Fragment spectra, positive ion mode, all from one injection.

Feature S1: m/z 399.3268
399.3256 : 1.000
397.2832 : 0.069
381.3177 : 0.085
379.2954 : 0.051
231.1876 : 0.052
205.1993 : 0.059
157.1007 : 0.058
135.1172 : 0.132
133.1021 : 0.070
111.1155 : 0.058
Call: Best ion formula, uncertain: C27H43O2+. Observed at 9.5 min.

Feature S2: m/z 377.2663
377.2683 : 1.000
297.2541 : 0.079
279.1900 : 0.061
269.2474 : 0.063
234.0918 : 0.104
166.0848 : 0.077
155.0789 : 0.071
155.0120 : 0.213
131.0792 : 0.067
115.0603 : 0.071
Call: The ion is C21H38NaO4+. Another ion of the same compound would help confirm this. Observed at 9.4 min.

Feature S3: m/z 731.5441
552.3997 : 0.057
551.8957 : 0.104
551.3990 : 0.166
378.2703 : 0.211
377.2657 : 1.000 [C21H38NaO4+]
374.7592 : 0.148
374.2574 : 0.256
337.2046 : 0.065
Call: Best ion formula, uncertain: C42H76NaO8+. This scan alone may not settle the call. Confidence 0.87. Observed at 9.1 min.

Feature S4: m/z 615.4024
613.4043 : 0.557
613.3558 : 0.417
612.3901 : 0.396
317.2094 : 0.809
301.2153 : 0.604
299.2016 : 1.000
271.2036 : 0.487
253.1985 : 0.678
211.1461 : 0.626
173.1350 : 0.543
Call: Not annotated. Observed at 9.4 min.

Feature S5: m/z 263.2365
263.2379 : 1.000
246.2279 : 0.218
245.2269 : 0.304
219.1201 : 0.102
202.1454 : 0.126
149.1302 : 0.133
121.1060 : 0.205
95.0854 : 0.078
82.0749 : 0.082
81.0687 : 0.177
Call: The ion is C18H31O+. Observed at 9.1 min.

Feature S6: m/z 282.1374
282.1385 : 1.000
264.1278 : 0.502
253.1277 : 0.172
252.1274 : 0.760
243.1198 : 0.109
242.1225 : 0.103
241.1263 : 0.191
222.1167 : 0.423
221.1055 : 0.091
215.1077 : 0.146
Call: Neutral losses: H2O to 264.1278, CH2O to 252.1274, C2H4O2 to 222.1167. Observed at 9.4 min.

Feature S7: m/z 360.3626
360.3624 : 1.000 [C25H46N+ precursor]
356.2137 : 0.013
340.2243 : 0.022
322.2138 : 0.022
269.3060 : 0.014
268.2998 : 0.129 [C18H38N+ (C7H8 lost)]
267.2749 : 0.014
192.9609 : 0.017
119.0821 : 0.021
91.0550 : 0.075 [C7H7+]
Call: Tentatively Cetalkonium, CCCCCCCCCCCCCCCC[N+](C)(C)Cc1ccccc1 or a related isomer (C25H46N, [M]+). Class: Benzene and substituted derivatives. Confidence 0.61. Observed at 9.2 min.
Candidates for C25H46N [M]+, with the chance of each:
- Cetalkonium, CCCCCCCCCCCCCCCC[N+](C)(C)Cc1ccccc1 61%
- something else 39%

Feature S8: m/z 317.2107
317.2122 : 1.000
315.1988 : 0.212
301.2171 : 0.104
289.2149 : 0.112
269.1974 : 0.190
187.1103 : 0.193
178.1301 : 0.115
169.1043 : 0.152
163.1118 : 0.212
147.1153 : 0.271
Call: Best ion formula, uncertain: C20H29O3+. Observed at 9.2 min.

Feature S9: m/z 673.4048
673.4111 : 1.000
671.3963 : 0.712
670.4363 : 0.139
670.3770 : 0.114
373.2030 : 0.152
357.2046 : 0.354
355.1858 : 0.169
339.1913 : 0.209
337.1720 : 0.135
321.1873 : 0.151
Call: Unknown. Observed at 9.3 min.

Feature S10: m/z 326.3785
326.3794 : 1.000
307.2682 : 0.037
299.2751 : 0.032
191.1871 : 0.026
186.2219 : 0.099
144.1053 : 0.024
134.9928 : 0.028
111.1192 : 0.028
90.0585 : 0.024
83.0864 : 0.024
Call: Tentatively Didecyl-dimethylammonium, CCCCCCCCCC[N+](C)(C)CCCCCCCCCC or a related isomer (C22H48N, [M]+). Observed at 9.3 min.

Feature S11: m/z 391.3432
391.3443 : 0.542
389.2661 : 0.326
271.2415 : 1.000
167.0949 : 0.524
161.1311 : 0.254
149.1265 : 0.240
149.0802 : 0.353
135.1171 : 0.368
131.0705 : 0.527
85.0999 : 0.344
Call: Low-mass fragments fit 135.1171 C10H15+, 131.0705 C6H11O3+. Observed at 9.5 min.

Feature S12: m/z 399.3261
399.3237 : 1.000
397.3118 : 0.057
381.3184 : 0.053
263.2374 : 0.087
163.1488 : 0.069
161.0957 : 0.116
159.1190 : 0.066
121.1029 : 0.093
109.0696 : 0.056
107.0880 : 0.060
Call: Low-mass fragments fit 163.1488 C12H19+. Observed at 9.5 min.

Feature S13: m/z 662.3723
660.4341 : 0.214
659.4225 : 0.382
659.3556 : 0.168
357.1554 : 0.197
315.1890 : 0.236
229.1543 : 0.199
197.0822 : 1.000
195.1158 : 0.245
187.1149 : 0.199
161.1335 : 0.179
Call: No confident match or formula. Observed at 9.1 min.

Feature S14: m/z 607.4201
607.4256 : 0.052 [C35H59O8+ precursor]
605.4283 : 0.065
604.4250 : 0.052
565.2892 : 0.099
432.3917 : 0.233
431.3883 : 0.569 [C29H51O2+ (C6H8O6 lost)]
166.0958 : 0.164
165.0913 : 1.000 [C10H13O2+]
Call: The ion is C35H59O8+. This scan alone may not settle the call. Confidence 0.93. Observed at 9.3 min.

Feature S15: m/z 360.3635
360.3624 : 1.000 [C25H46N+ precursor]
358.3718 : 0.011
309.2224 : 0.010
305.1894 : 0.011
269.3071 : 0.013
268.2991 : 0.147 [C18H38N+ (C7H8 lost)]
149.1378 : 0.012
135.1168 : 0.010 [C10H15+]
126.0178 : 0.010
91.0552 : 0.038 [C7H7+]
Call: Tentatively Cetalkonium, CCCCCCCCCCCCCCCC[N+](C)(C)Cc1ccccc1 or a related isomer (C25H46N, [M]+). Class: Benzene and substituted derivatives. Confidence 0.61. Observed at 9.3 min.
Candidates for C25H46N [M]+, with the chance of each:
- Cetalkonium, CCCCCCCCCCCCCCCC[N+](C)(C)Cc1ccccc1 61%
- something else 39%

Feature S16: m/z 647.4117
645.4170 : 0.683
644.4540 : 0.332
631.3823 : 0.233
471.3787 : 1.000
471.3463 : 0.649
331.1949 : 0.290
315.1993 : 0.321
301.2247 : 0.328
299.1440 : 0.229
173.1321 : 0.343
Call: Neutral losses: C6H8O6 to 471.3787. Low-mass fragments fit 173.1321 C13H17+. Observed at 9.4 min.

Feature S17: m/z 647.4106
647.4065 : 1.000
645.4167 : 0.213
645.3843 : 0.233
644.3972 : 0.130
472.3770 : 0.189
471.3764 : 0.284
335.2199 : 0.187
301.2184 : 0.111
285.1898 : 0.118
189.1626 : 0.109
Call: Neutral losses: C6H8O6 to 471.3764. Observed at 9.3 min.

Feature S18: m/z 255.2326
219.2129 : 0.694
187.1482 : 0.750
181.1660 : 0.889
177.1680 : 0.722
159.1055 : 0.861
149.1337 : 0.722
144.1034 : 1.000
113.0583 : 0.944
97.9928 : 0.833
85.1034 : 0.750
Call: Best ion formula, uncertain: C16H31O2+. This scan alone may not settle the call. Some main peaks are unassigned, so the spectrum may be mixed. Observed at 9.4 min.

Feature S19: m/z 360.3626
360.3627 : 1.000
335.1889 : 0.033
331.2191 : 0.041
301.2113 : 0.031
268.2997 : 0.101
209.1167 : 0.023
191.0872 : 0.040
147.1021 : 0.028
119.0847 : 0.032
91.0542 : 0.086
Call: Tentatively Cetalkonium, CCCCCCCCCCCCCCCC[N+](C)(C)Cc1ccccc1 or a related isomer (C25H46N, [M]+). Observed at 9.2 min.

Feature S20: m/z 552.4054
552.4042 : 1.000 [C28H59NO7P+ precursor]
550.3845 : 0.119
550.2947 : 0.092
549.3822 : 0.100
549.3460 : 0.082
536.3785 : 0.066
185.0807 : 0.092 [C9H13O4+]
184.0733 : 0.657 [C5H15NO4P+]
124.9979 : 0.090
104.1094 : 0.082
Call: A weak lead: LPC 20:0, C28H58NO7P, [M+H]+. This scan alone may not settle the call. Confidence 0.54. Observed at 9.3 min.

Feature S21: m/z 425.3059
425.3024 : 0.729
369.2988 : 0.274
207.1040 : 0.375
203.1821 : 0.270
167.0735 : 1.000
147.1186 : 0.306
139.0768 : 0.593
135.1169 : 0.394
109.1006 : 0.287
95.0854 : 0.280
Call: Best ion formula, uncertain: C28H41O3+. This scan alone may not settle the call. Some main peaks are unassigned, so the spectrum may be mixed. Observed at 9.3 min.

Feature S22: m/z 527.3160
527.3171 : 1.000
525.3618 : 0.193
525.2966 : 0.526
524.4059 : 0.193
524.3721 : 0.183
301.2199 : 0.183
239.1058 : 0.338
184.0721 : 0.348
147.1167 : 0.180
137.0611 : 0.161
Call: Low-mass fragments fit 147.1167 C11H15+. Observed at 9.5 min.

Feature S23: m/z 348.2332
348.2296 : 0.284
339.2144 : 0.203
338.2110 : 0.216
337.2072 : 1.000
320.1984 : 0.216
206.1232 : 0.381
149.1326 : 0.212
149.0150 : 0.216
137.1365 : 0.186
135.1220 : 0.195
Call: Low-mass fragments fit 149.1326 C11H17+. Observed at 9.1 min.

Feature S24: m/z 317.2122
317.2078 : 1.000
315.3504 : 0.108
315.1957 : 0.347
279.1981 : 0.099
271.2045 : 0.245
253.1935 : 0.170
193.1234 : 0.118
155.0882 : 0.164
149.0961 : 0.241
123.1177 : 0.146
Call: Formula candidates: C20H29O3+ (score 0.53, explains 33%). If C20H29O3+: peaks explained: 271.2045 C19H27O+, 193.1234 C12H17O2+, 149.0961 C10H13O+, 123.1177 C9H15+. Observed at 9.3 min.

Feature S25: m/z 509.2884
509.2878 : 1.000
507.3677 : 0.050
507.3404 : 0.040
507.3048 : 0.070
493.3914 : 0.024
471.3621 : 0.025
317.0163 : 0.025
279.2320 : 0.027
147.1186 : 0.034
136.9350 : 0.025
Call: Best ion formula, uncertain: C29H42NaO6+. This scan alone may not settle the call. Observed at 9.5 min.

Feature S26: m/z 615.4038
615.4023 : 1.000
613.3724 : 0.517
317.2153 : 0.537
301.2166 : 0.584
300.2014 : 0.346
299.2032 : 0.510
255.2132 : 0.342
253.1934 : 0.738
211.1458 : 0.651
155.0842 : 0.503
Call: Unassigned. Observed at 9.4 min.

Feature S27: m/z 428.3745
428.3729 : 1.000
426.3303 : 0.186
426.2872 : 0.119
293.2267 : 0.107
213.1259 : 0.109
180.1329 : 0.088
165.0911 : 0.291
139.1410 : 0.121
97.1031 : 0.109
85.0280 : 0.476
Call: Best ion formula, uncertain: C25H50NO4+. Observed at 9.4 min.

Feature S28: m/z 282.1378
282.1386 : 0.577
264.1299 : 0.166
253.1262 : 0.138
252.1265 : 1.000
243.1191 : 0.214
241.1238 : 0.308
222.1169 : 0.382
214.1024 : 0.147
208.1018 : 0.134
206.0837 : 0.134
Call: Neutral losses: CH2O to 252.1265, C2H4O2 to 222.1169. Observed at 9.4 min.

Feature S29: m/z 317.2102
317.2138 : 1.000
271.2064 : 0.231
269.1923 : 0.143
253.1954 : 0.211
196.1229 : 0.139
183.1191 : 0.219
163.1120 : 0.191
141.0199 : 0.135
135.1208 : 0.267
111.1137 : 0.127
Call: Neutral losses: CH2O2 to 271.2064, CH2O2 + H2O to 253.1954. Low-mass fragments fit 163.1120 C11H15O+. Observed at 9.3 min.

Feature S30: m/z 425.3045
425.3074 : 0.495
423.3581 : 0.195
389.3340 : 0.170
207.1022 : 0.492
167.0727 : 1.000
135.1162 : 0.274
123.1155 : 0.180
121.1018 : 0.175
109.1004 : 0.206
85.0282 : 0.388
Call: Best ion formula, uncertain: C28H41O3+. Observed at 9.3 min.

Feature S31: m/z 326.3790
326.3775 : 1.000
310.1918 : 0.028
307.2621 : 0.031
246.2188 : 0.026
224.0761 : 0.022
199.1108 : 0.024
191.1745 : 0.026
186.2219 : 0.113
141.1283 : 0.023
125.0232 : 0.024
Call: Tentatively Didecyl-dimethylammonium, CCCCCCCCCC[N+](C)(C)CCCCCCCCCC or a related isomer (C22H48N, [M]+). Observed at 9.3 min.

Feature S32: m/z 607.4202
605.4485 : 0.078
605.3784 : 0.065
604.4136 : 0.070
432.3966 : 0.103 [C29H52O2+•]
431.3882 : 0.508 [C29H51O2+ (C6H8O6 lost)]
166.0945 : 0.108
165.0912 : 1.000 [C10H13O2+]
Call: The ion is C35H59O8+. This scan alone may not settle the call. Confidence 0.93. Observed at 9.3 min.

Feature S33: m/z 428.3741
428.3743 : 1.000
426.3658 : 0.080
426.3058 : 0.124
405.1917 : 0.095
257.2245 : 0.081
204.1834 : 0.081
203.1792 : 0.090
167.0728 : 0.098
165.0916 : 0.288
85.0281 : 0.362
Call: Best ion formula, uncertain: C25H50NO4+. Observed at 9.3 min.

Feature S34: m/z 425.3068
425.3059 : 0.881 [C28H41O3+ precursor]
423.2732 : 0.195
405.3402 : 0.154
285.2821 : 0.154
207.1007 : 0.444 [C12H15O3+]
203.1802 : 0.455 [C15H23+]
168.0755 : 0.222
167.0712 : 1.000 [C9H11O3+]
137.0632 : 0.165
85.0292 : 0.406 [C4H5O2+]
Call: Best ion formula, uncertain: C28H41O3+. This scan alone may not settle the call. Confidence 0.69. Observed at 9.3 min.

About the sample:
Sample origin: Mus musculus
Acquired on: maXis
Study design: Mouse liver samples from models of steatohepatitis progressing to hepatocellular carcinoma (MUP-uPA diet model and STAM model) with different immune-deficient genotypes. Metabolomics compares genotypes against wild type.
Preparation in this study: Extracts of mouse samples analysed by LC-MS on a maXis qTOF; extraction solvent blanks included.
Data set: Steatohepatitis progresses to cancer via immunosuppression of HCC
Tags: HCC, NAFLD, NASH
Accession: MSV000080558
